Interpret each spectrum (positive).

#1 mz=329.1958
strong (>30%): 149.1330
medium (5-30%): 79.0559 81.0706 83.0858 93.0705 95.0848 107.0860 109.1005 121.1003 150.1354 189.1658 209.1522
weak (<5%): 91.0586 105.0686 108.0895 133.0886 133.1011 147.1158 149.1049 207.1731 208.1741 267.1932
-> Likely formula C17H28O6 ([M+H]+, ion C17H29O6+). Class: Carboxylic acids and derivatives. Estimated probability 0.87. Observed at 3.8 min.
Assigned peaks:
m/z 81.0706 C6H9+
m/z 83.0858 C6H11+
m/z 93.0705 C7H9+
m/z 95.0848 C7H11+
m/z 107.0860 C8H11+
m/z 109.1005 C8H13+
m/z 121.1003 C9H13+
m/z 133.1011 C10H13+ (loss of C7H16O6)
m/z 149.1330 C11H17+ (loss of C6H12O6)

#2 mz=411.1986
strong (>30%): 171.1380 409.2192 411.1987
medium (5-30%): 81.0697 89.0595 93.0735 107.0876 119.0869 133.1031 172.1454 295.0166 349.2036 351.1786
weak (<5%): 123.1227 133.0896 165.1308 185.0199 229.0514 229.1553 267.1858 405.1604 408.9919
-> Ion formula probably C19H32NaO8+. Estimated probability 0.78. Observed at 3.8 min.
Assigned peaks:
m/z 81.0697 C6H9+
m/z 89.0595 C4H9O2+
m/z 171.1380 C10H19O2+
m/z 229.1553 C14H22NaO+ (loss of C5H10O7)
m/z 351.1786 C17H28NaO6+ (loss of C2H4O2)
m/z 411.1987 C19H32NaO8+ (precursor)

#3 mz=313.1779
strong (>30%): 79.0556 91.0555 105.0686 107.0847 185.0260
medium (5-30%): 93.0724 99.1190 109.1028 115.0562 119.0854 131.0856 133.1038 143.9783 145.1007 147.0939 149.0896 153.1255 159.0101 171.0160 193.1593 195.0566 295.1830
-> Ion formula probably C18H26NaO3+. Observed at 3.8 min.

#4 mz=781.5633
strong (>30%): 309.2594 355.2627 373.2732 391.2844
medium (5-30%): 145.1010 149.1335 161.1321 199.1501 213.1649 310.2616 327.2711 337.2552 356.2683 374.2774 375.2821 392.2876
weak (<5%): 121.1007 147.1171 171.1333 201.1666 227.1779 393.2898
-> Ion formula probably C48H77O8+. This ion alone may not settle the call. Estimated probability 0.65. Observed at 3.8 min.
Assigned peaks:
m/z 121.1007 C9H13+
m/z 145.1010 C11H13+
m/z 147.1171 C11H15+
m/z 149.1335 C11H17+
m/z 161.1321 C12H17+
m/z 355.2627 C24H35O2+
m/z 373.2732 C24H37O3+
m/z 391.2844 C24H39O4+

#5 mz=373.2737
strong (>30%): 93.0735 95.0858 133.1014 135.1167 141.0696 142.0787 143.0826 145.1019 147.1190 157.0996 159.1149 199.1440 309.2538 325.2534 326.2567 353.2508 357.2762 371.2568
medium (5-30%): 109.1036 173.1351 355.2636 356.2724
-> The ion is C24H37O3+. Observed at 3.8 min.

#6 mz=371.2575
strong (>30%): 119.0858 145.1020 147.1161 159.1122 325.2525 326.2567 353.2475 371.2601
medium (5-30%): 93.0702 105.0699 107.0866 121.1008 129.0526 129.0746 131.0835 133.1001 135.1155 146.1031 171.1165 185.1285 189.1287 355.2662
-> The ion is C24H35O3+. A better scan would help confirm this. Observed at 3.8 min.

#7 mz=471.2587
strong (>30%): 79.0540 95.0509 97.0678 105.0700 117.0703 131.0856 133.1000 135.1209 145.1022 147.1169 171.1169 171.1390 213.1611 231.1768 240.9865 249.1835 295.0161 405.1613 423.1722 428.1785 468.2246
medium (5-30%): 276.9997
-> Ion formula probably C24H39O9+. Much of the strong signal is not assigned to this ion. Observed at 3.8 min.

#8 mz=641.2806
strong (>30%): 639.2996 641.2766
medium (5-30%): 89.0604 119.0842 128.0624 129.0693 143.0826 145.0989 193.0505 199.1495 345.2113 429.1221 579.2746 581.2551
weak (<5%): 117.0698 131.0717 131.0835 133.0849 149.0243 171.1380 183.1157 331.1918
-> Fragments with one fitting formula: 171.1380 C10H19O2+, 129.0693 C10H9+, 117.0698 C9H9+, 89.0604 C4H9O2+. Formula: undetermined. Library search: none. Observed at 3.9 min.

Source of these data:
Organism: Homo sapiens
MS platform: maXis
Sample metadata: method: maXis QTOF LC-MS
Study: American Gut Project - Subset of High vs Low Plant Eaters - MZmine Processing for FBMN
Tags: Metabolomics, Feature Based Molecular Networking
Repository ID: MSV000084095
